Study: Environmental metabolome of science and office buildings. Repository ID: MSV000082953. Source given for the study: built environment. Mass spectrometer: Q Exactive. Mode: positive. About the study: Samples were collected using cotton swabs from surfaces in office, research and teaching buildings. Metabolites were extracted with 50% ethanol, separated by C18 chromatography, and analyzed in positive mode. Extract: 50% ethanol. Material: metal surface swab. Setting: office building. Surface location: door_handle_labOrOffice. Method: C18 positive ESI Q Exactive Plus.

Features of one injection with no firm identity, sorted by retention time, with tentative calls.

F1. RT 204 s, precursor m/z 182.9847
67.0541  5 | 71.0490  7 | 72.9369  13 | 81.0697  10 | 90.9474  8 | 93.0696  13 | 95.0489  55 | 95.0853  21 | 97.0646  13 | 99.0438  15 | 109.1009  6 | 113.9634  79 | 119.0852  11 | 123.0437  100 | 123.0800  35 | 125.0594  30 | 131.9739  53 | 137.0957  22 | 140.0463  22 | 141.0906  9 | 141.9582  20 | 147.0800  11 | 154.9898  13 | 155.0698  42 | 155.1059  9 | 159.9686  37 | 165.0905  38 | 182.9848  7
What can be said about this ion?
Likely iron adduct ion: FeC5H7N2O2+. A better scan would help confirm this. Confidence 0.86.

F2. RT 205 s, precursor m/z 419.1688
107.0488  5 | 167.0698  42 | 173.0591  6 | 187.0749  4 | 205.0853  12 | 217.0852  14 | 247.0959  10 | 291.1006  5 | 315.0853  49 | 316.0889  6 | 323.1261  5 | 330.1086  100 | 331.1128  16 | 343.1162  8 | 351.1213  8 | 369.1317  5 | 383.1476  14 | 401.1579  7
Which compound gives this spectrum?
[M+H]+ of C22H26O8; probably syringaresinol, COc1cc(C2OCC3C(c4cc(OC)c(O)c(OC)c4)OCC23)cc(OC)c1O or a near isomer. Confidence 0.80.
Candidates for C22H26O8 [M+H]+, with the chance of each: syringaresinol, COc1cc(C2OCC3C(c4cc(OC)c(O)c(OC)c4)OCC23)cc(OC)c1O (0.43) | none of these (0.57)
Annotated peaks: 401.1579 = C22H25O7+ (H2O lost) | 383.1476 = C22H23O6+ (2 H2O lost) | 369.1317 = C21H21O6+ (CH6O2 lost) | 351.1213 = C21H19O5+ (CH8O3 lost) | 343.1162 = C19H19O6+ (C3H8O2 lost) | 330.1086 = C18H18O6+• | 323.1261 = C20H19O4+ (C2H8O4 lost) | 315.0853 = C17H15O6+ (C5H12O2 lost) | 291.1006 = C19H15O3+ (C3H12O5 lost) | 247.0959 = C14H15O4+ (C8H12O4 lost) | 217.0852 = C13H13O3+ | 205.0853 = C12H13O3+ | 187.0749 = C12H11O2+ | 173.0591 = C11H9O2+ | 167.0698 = C9H11O3+ | 107.0488 = C7H7O+

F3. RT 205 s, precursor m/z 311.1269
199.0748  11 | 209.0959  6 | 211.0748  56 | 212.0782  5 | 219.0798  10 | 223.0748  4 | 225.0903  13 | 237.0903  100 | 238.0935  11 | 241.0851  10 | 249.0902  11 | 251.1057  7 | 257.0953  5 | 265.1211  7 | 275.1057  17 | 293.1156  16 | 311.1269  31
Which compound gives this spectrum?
C19H19O4+; most likely C19H18O4 as [M+H]+. No structure assigned. Confidence 0.86.
Candidates for C19H18O4 [M+H]+, with the chance of each: O=C1CCc2ccc(O)c(c2)-c2cc(ccc2O)CCC2OC12 (0.18) | O=C1C=CCCc2ccc(O)c(c2)-c2cc(ccc2O)CC1O (0.07) | O=C1Cc2ccc(O)c(c2)-c2cc(ccc2O)CCCC2OC12 (0.05) | O=C1C=CC(O)Cc2ccc(O)c(c2)-c2cc(ccc2O)CC1 (0.03) | none of these (0.67)
Annotated peaks: 311.1269 = C19H19O4+ (precursor) | 293.1156 = C19H17O3+ (H2O lost) | 275.1057 = C19H15O2+ (2 H2O lost) | 265.1211 = C18H17O2+ (CH2O2 lost) | 257.0953 = C19H13O+ (3 H2O lost) | 251.1057 = C17H15O2+ (C2H4O2 lost) | 249.0902 = C17H13O2+ (C2H6O2 lost) | 241.0851 = C15H13O3+ (C4H6O lost) | 237.0903 = C16H13O2+ (C3H6O2 lost) | 225.0903 = C15H13O2+ (C4H6O2 lost) | 223.0748 = C15H11O2+ (C4H8O2 lost) | 219.0798 = C16H11O+ (C3H8O3 lost) | 211.0748 = C14H11O2+ (C5H8O2 lost) | 209.0959 = C15H13O+ (C4H6O3 lost) | 199.0748 = C13H11O2+ (C6H8O2 lost)

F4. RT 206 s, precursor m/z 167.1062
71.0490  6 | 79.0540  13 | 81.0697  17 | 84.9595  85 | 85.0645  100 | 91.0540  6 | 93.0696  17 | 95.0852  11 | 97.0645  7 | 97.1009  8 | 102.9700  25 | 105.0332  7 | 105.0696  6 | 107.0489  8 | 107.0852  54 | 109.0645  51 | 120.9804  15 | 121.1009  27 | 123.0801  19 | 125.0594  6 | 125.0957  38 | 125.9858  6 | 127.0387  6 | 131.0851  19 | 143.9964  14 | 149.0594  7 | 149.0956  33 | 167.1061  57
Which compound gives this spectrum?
C10H15O2+; most likely C10H14O2 as [M+H]+. No structure assigned. Confidence 0.82.
Annotated peaks: 167.1061 = C10H15O2+ (precursor) | 149.0956 = C10H13O+ (H2O lost) | 131.0851 = C10H11+ (2 H2O lost) | 125.0957 = C8H13O+ (C2H2O lost) | 125.0594 = C7H9O2+ (C3H6 lost) | 123.0801 = C8H11O+ (C2H4O lost) | 121.1009 = C9H13+ (CH2O2 lost) | 109.0645 = C7H9O+ (C3H6O lost) | 107.0852 = C8H11+ (C2H4O2 lost) | 107.0489 = C7H7O+ (C3H8O lost) | 105.0696 = C8H9+ (C2H6O2 lost) | 105.0332 = C7H5O+ (C3H10O lost) | 97.1009 = C7H13+ (C3H2O2 lost) | 97.0645 = C6H9O+ (C4H6O lost) | 95.0852 = C7H11+ (C3H4O2 lost) | 93.0696 = C7H9+ (C3H6O2 lost) | 91.0540 = C7H7+ (C3H8O2 lost) | 85.0645 = C5H9O+ (C5H6O lost) | 81.0697 = C6H9+ (C4H6O2 lost) | 79.0540 = C6H7+ (C4H8O2 lost) | 71.0490 = C4H7O+ (C6H8O lost)

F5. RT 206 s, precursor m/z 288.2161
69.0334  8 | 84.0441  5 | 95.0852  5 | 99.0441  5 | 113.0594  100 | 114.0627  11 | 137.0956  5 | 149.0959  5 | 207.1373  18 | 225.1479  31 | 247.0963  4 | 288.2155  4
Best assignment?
C15H30NO4+; most likely C15H26O4 as [M+NH4]+. No structure assigned. Confidence 0.80.
Annotated peaks: 288.2155 = C15H30NO4+ (precursor) | 225.1479 = C13H21O3+ (C2H9NO lost) | 207.1373 = C13H19O2+ (C2H11NO2 lost) | 149.0959 = C10H13O+ (C5H17NO3 lost) | 137.0956 = C9H13O+ (C6H17NO3 lost) | 113.0594 = C6H9O2+ (C9H21NO2 lost) | 99.0441 = C5H7O2+ (C10H23NO2 lost) | 95.0852 = C7H11+ (C8H19NO4 lost) | 69.0334 = C4H5O+

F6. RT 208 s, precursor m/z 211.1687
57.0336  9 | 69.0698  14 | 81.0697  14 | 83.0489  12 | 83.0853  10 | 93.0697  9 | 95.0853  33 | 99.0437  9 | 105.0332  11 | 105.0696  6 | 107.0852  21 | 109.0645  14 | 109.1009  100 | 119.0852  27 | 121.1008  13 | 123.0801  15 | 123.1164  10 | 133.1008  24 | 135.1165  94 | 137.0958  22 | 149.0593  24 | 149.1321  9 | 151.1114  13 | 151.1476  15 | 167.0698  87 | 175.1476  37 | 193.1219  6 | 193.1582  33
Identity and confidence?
C13H23O2+; most likely C13H22O2 as [M+H]+. No structure assigned. Confidence 0.82.
Annotated peaks: 193.1582 = C13H21O+ (H2O lost) | 175.1476 = C13H19+ (2 H2O lost) | 151.1476 = C11H19+ (C2H4O2 lost) | 151.1114 = C10H15O+ (C3H8O lost) | 149.1321 = C11H17+ (C2H6O2 lost) | 137.0958 = C9H13O+ (C4H10O lost) | 135.1165 = C10H15+ (C3H8O2 lost) | 133.1008 = C10H13+ (C3H10O2 lost) | 123.1164 = C9H15+ (C4H8O2 lost) | 123.0801 = C8H11O+ (C5H12O lost) | 121.1008 = C9H13+ (C4H10O2 lost) | 109.1009 = C8H13+ (C5H10O2 lost) | 109.0645 = C7H9O+ (C6H14O lost) | 107.0852 = C8H11+ (C5H12O2 lost) | 105.0696 = C8H9+ (C5H14O2 lost) | 99.0437 = C5H7O2+ (C8H16 lost) | 95.0853 = C7H11+ (C6H12O2 lost) | 93.0697 = C7H9+ (C6H14O2 lost) | 83.0853 = C6H11+ (C7H12O2 lost) | 83.0489 = C5H7O+ (C8H16O lost) | 81.0697 = C6H9+ (C7H14O2 lost) | 69.0698 = C5H9+ (C8H14O2 lost) | 57.0336 = C3H5O+ (C10H18O lost)

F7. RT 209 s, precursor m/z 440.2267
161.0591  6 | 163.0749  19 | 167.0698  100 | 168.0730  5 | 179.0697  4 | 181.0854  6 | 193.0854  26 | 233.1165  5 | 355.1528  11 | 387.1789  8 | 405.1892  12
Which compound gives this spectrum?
[M+NH4]+ of C22H30O8; best candidate, uncertain: 5,5'-Dimethoxysecoisolariciresinol, COc1cc(CC(CO)C(CO)Cc2cc(OC)c(O)c(OC)c2)cc(OC)c1O. Likely class: Dibenzylbutane lignans. Confidence 0.54.
Candidates for C22H30O8 [M+NH4]+, with the chance of each: 5,5'-Dimethoxysecoisolariciresinol, COc1cc(CC(CO)C(CO)Cc2cc(OC)c(O)c(OC)c2)cc(OC)c1O (0.54) | none of these (0.46)
Annotated peaks: 405.1892 = C22H29O7+ (H2O + NH3 lost) | 387.1789 = C22H27O6+ (2 H2O + NH3 lost) | 355.1528 = C21H23O5+ (CH11NO3 lost) | 233.1165 = C14H17O3+ | 193.0854 = C11H13O3+ | 181.0854 = C10H13O3+ | 179.0697 = C10H11O3+ | 167.0698 = C9H11O3+ | 163.0749 = C10H11O2+ | 161.0591 = C10H9O2+

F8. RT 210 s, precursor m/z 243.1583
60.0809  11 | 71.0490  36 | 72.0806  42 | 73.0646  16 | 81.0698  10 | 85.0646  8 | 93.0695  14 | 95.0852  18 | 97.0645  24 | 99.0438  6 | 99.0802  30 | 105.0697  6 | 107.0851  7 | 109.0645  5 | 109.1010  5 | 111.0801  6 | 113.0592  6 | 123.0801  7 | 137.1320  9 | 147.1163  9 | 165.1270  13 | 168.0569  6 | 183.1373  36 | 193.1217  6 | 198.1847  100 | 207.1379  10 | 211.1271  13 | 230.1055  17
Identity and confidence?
C13H23O4+; most likely C13H22O4 as [M+H]+. No structure assigned. Confidence 0.91.
Annotated peaks: 207.1379 = C13H19O2+ (2 H2O lost) | 193.1217 = C12H17O2+ (CH6O2 lost) | 183.1373 = C11H19O2+ (C2H4O2 lost) | 165.1270 = C11H17O+ (C2H6O3 lost) | 147.1163 = C11H15+ (C2H8O4 lost) | 137.1320 = C10H17+ (C3H6O4 lost) | 123.0801 = C8H11O+ (C5H12O3 lost) | 113.0592 = C6H9O2+ (C7H14O2 lost) | 111.0801 = C7H11O+ (C6H12O3 lost) | 109.1010 = C8H13+ (C5H10O4 lost) | 109.0645 = C7H9O+ (C6H14O3 lost) | 107.0851 = C8H11+ (C5H12O4 lost) | 105.0697 = C8H9+ (C5H14O4 lost) | 99.0802 = C6H11O+ (C7H12O3 lost) | 99.0438 = C5H7O2+ (C8H16O2 lost) | 97.0645 = C6H9O+ (C7H14O3 lost) | 95.0852 = C7H11+ (C6H12O4 lost) | 93.0695 = C7H9+ (C6H14O4 lost) | 85.0646 = C5H9O+ (C8H14O3 lost) | 81.0698 = C6H9+ (C7H14O4 lost) | 73.0646 = C4H9O+ (C9H14O3 lost) | 71.0490 = C4H7O+ (C9H16O3 lost)

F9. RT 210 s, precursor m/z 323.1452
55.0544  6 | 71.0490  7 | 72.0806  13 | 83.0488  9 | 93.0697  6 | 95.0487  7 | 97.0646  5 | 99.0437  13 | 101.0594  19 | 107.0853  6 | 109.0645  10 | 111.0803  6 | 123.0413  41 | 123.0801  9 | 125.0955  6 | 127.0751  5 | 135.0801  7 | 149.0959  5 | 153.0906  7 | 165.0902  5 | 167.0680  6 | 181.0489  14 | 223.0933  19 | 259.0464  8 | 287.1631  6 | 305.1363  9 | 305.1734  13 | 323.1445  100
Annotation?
C15H24NaO6+; most likely C15H24O6 as [M+Na]+. No structure assigned. Confidence 0.89.
Annotated peaks: 323.1445 = C15H24NaO6+ (precursor) | 305.1363 = C15H22NaO5+ (H2O lost) | 223.0933 = C10H16NaO4+ (C5H8O2 lost) | 181.0489 = C9H9O4+ (C6H15NaO2 lost) | 167.0680 = C7H12NaO3+ (C8H12O3 lost) | 165.0902 = C10H13O2+ (C5H11NaO4 lost) | 153.0906 = C9H13O2+ (C6H11NaO4 lost) | 149.0959 = C10H13O+ (C5H11NaO5 lost) | 135.0801 = C9H11O+ (C6H13NaO5 lost) | 127.0751 = C7H11O2+ (C8H13NaO4 lost) | 125.0955 = C8H13O+ (C7H11NaO5 lost) | 123.0801 = C8H11O+ | 123.0413 = C5H8NaO2+ | 111.0803 = C7H11O+ | 109.0645 = C7H9O+ | 107.0853 = C8H11+ | 101.0594 = C5H9O2+ | 99.0437 = C5H7O2+ | 97.0646 = C6H9O+ | 95.0487 = C6H7O+ | 93.0697 = C7H9+ | 83.0488 = C5H7O+ | 71.0490 = C4H7O+ | 55.0544 = C4H7+

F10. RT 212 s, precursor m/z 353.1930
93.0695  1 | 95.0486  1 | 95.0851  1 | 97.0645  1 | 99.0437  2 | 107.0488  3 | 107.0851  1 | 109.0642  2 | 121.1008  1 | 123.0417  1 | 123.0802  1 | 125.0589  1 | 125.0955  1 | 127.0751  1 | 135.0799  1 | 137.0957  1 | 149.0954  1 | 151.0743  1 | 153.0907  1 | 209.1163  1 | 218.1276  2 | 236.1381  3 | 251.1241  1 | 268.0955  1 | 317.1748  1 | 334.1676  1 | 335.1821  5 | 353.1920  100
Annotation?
Tentative composition C17H30NaO6+. This ion alone may not settle the call. Confidence 0.88.
Annotated peaks: 353.1920 = C17H30NaO6+ (precursor) | 335.1821 = C17H28NaO5+ (H2O lost) | 251.1241 = C12H20NaO4+ (C5H10O2 lost) | 209.1163 = C12H17O3+ (C5H13NaO3 lost) | 153.0907 = C9H13O2+ | 151.0743 = C9H11O2+ | 149.0954 = C10H13O+ | 137.0957 = C9H13O+ | 135.0799 = C9H11O+ | 127.0751 = C7H11O2+ | 125.0955 = C8H13O+ | 125.0589 = C7H9O2+ | 123.0802 = C8H11O+ | 123.0417 = C5H8NaO2+ | 121.1008 = C9H13+ | 109.0642 = C7H9O+ | 107.0851 = C8H11+ | 107.0488 = C7H7O+ | 99.0437 = C5H7O2+ | 97.0645 = C6H9O+ | 95.0851 = C7H11+ | 95.0486 = C6H7O+ | 93.0695 = C7H9+

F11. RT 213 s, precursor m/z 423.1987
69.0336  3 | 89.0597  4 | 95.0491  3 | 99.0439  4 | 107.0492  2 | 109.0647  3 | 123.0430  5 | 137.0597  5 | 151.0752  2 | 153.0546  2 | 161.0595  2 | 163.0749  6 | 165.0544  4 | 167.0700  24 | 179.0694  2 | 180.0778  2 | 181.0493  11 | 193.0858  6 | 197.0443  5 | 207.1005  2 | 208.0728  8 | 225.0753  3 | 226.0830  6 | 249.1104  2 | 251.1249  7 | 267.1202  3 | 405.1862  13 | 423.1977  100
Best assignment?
Low-mass fragments fit 153.0546 C8H9O3+, 109.0647 C7H9O+, 107.0492 C7H7O+, 99.0439 C5H7O2+, 95.0491 C6H7O+, 89.0597 C4H9O2+, 69.0336 C4H5O+. Commonly read as 89.0597 (polyethylene glycol unit), though other structures fit. Formula candidates: C20H32NaO8+ (score 0.39, explains 95%). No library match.

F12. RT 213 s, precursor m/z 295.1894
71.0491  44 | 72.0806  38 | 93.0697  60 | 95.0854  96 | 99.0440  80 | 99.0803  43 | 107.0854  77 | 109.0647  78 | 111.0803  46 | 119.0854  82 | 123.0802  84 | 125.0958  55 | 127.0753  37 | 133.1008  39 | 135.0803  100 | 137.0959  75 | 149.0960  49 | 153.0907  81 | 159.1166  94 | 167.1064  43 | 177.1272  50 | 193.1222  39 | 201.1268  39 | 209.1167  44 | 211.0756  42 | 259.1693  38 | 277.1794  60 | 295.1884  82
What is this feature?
C17H27O4+; most likely C17H26O4 as [M+H]+. No structure assigned. Confidence 0.80.
Annotated peaks: 295.1884 = C17H27O4+ (precursor) | 277.1794 = C17H25O3+ (H2O lost) | 259.1693 = C17H23O2+ (2 H2O lost) | 209.1167 = C12H17O3+ (C5H10O lost) | 201.1268 = C14H17O+ (C3H10O3 lost) | 193.1222 = C12H17O2+ (C5H10O2 lost) | 177.1272 = C12H17O+ (C5H10O3 lost) | 167.1064 = C10H15O2+ (C7H12O2 lost) | 159.1166 = C12H15+ (C5H12O4 lost) | 153.0907 = C9H13O2+ (C8H14O2 lost) | 149.0960 = C10H13O+ (C7H14O3 lost) | 137.0959 = C9H13O+ (C8H14O3 lost) | 135.0803 = C9H11O+ (C8H16O3 lost) | 133.1008 = C10H13+ (C7H14O4 lost) | 127.0753 = C7H11O2+ (C10H16O2 lost) | 125.0958 = C8H13O+ (C9H14O3 lost) | 123.0802 = C8H11O+ (C9H16O3 lost) | 119.0854 = C9H11+ (C8H16O4 lost) | 111.0803 = C7H11O+ (C10H16O3 lost) | 109.0647 = C7H9O+ (C10H18O3 lost) | 107.0854 = C8H11+ (C9H16O4 lost) | 99.0803 = C6H11O+ (C11H16O3 lost) | 99.0440 = C5H7O2+ (C12H20O2 lost) | 95.0854 = C7H11+ | 93.0697 = C7H9+ | 71.0491 = C4H7O+

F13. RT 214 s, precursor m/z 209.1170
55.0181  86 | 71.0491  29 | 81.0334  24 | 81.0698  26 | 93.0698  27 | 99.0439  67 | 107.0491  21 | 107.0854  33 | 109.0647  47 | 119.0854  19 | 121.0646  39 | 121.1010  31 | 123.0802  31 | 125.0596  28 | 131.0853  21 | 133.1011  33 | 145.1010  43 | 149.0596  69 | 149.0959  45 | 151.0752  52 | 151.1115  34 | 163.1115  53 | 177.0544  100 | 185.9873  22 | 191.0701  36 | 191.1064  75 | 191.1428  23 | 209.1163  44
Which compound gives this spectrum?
Ion formula C12H17O3+; adduct and structure open. Confidence 0.99.
Annotated peaks: 209.1163 = C12H17O3+ (precursor) | 191.1064 = C12H15O2+ (H2O lost) | 163.1115 = C11H15O+ (CH2O2 lost) | 151.1115 = C10H15O+ (C2H2O2 lost) | 151.0752 = C9H11O2+ (C3H6O lost) | 149.0959 = C10H13O+ (C2H4O2 lost) | 149.0596 = C9H9O2+ (C3H8O lost) | 145.1010 = C11H13+ (CH2O2 + H2O lost) | 133.1011 = C10H13+ (C2H4O3 lost) | 131.0853 = C10H11+ (C2H6O3 lost) | 125.0596 = C7H9O2+ (C5H8O lost) | 123.0802 = C8H11O+ (C4H6O2 lost) | 121.1010 = C9H13+ (C3H4O3 lost) | 121.0646 = C8H9O+ (C4H8O2 lost) | 119.0854 = C9H11+ (C3H6O3 lost) | 109.0647 = C7H9O+ (C5H8O2 lost) | 107.0854 = C8H11+ (C4H6O3 lost) | 107.0491 = C7H7O+ (C5H10O2 lost) | 99.0439 = C5H7O2+ (C7H10O lost) | 93.0698 = C7H9+ (C5H8O3 lost) | 81.0698 = C6H9+ (C6H8O3 lost) | 81.0334 = C5H5O+ (C7H12O2 lost) | 71.0491 = C4H7O+ (C8H10O2 lost) | 55.0181 = C3H3O+ (C9H14O2 lost)

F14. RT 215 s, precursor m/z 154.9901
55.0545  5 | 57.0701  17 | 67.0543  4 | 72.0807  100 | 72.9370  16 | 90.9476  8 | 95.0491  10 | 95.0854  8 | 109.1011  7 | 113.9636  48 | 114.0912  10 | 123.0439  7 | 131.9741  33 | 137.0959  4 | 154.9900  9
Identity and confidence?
Likely iron adduct ion: FeC4H7N2O+. Confidence 0.94.

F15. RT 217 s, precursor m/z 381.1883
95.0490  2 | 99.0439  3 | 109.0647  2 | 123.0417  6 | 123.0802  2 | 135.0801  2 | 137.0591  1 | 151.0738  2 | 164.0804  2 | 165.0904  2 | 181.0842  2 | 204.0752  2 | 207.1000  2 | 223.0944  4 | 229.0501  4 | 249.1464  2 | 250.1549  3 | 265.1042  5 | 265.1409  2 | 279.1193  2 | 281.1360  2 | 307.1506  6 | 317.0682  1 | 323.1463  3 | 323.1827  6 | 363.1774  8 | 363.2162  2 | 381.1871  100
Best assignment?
Tentative composition C18H30NaO7+. Confidence 0.64.
Annotated peaks: 381.1871 = C18H30NaO7+ (precursor) | 363.1774 = C18H28NaO6+ (H2O lost) | 323.1827 = C16H28NaO5+ (C2H2O2 lost) | 323.1463 = C15H24NaO6+ (C3H6O lost) | 307.1506 = C15H24NaO5+ (C3H6O2 lost) | 281.1360 = C13H22NaO5+ (C5H8O2 lost) | 279.1193 = C13H20NaO5+ (C5H10O2 lost) | 265.1409 = C13H22NaO4+ (C5H8O3 lost) | 265.1042 = C12H18NaO5+ (C6H12O2 lost) | 249.1464 = C13H22NaO3+ (C5H8O4 lost) | 223.0944 = C10H16NaO4+ (C8H14O3 lost) | 204.0752 = C10H13NaO3+• | 181.0842 = C8H14NaO3+ | 165.0904 = C10H13O2+ | 137.0591 = C8H9O2+ | 135.0801 = C9H11O+ | 123.0802 = C8H11O+ | 123.0417 = C5H8NaO2+ | 109.0647 = C7H9O+ | 99.0439 = C5H7O2+ | 95.0490 = C6H7O+

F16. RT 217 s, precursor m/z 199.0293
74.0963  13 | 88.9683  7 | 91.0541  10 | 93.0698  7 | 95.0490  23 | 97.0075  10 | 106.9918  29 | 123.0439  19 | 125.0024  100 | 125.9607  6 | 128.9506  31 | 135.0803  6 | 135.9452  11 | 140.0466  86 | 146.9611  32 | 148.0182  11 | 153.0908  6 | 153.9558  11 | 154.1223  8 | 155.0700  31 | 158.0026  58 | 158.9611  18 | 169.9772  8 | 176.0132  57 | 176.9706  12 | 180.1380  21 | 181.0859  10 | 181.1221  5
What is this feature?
Low-mass fragments fit 123.0439 C7H7O2+. No formula scored well. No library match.

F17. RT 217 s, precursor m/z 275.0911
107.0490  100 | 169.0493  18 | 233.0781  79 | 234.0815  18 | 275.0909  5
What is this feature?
Likely phloretin, O=C(CCc1ccc(O)cc1)c1c(O)cc(O)cc1O (C15H14O5, [M+H]+). Likely class: Linear 1,3-diarylpropanoids. Confidence 0.90.
Candidates for C15H14O5 [M+H]+, with the chance of each: phloretin, O=C(CCc1ccc(O)cc1)c1c(O)cc(O)cc1O (0.90) | none of these (0.10)
Annotated peaks: 275.0909 = C15H15O5+ (precursor) | 169.0493 = C8H9O4+ (piece *CC(=O)c1c(O)cc(O)cc1O) | 107.0490 = C7H7O+ hydroxybenzyl

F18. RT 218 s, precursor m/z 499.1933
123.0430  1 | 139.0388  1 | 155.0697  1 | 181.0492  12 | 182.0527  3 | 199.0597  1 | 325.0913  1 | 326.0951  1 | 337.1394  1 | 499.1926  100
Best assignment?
[M+Na]+ of C25H32O9; probably O=C(CCc1ccc(O)cc1)CC(CCc1ccc(O)cc1)OC1OC(CO)C(O)C(O)C1O or a near isomer. Likely class: Diarylheptanoids. This ion alone may not settle the call. Confidence 0.74.
Annotated peaks: 499.1926 = C25H32NaO9+ (precursor) | 337.1394 = C19H22NaO4+ (C6H10O5 lost) | 325.0913 = C15H17O8+ (C10H15NaO lost) | 199.0597 = C9H11O5+ | 181.0492 = C9H9O4+ | 155.0697 = C8H11O3+ | 139.0388 = C7H7O3+ | 123.0430 = C7H7O2+

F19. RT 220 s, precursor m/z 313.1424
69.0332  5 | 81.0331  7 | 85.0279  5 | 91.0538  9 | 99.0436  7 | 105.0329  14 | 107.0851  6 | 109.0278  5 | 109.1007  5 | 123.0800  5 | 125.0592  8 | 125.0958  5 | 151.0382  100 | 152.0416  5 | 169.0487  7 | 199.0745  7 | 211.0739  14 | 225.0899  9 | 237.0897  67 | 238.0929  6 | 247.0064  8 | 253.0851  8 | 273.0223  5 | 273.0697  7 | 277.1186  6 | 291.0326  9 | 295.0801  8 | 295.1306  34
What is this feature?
C19H21O4+; most likely C19H20O4 as [M+H]+. No structure assigned. Confidence 0.86.
Candidates for C19H20O4 [M+H]+, with the chance of each: O=C1CCc2ccc(O)c(c2)-c2cc(ccc2O)CCC(O)C1 (0.20) | O=C1CCc2ccc(O)c(c2)Oc2ccc(cc2)CCC(O)C1 (0.03) | none of these (0.77)
Annotated peaks: 253.0851 = C16H13O3+ (C3H8O lost) | 237.0897 = C16H13O2+ (C3H8O2 lost) | 225.0899 = C15H13O2+ (C4H8O2 lost) | 199.0745 = C13H11O2+ (C6H10O2 lost) | 169.0487 = C8H9O4+ (C11H12 lost) | 151.0382 = C8H7O3+ (C11H14O lost) | 125.0958 = C8H13O+ (C11H8O3 lost) | 125.0592 = C7H9O2+ (C12H12O2 lost) | 123.0800 = C8H11O+ (C11H10O3 lost) | 109.1007 = C8H13+ | 109.0278 = C6H5O2+ | 107.0851 = C8H11+ | 105.0329 = C7H5O+ | 99.0436 = C5H7O2+ | 91.0538 = C7H7+ | 85.0279 = C4H5O2+ | 81.0331 = C5H5O+ | 69.0332 = C4H5O+
